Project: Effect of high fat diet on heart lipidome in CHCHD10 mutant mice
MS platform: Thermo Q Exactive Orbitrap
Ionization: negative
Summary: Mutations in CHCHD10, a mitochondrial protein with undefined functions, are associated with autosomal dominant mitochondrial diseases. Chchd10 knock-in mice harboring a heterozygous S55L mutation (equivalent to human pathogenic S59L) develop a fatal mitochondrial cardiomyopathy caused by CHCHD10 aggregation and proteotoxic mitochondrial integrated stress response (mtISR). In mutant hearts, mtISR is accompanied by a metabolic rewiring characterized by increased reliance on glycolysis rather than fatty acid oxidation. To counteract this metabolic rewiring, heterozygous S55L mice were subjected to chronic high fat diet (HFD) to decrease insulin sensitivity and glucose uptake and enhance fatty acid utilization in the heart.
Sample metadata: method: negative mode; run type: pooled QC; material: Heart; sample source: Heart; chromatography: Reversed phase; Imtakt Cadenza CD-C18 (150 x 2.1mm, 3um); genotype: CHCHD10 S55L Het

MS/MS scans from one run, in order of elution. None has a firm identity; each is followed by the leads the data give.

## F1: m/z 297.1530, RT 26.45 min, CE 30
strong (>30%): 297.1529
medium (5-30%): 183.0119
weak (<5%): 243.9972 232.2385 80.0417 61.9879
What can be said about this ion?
Tentative composition C16H25O3S-. Estimated probability 0.52.
Annotated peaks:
183.0119 C8H7O3S-
297.1529 precursor

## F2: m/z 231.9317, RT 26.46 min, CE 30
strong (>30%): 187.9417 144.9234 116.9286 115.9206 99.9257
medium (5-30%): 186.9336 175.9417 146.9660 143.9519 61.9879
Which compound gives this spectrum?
Likely inorganic or metal-containing ion. Estimated probability 0.80.

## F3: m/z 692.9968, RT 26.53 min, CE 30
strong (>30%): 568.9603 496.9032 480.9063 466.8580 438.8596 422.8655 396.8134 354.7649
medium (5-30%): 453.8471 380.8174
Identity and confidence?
Likely inorganic or metal-containing ion. Estimated probability 0.80.
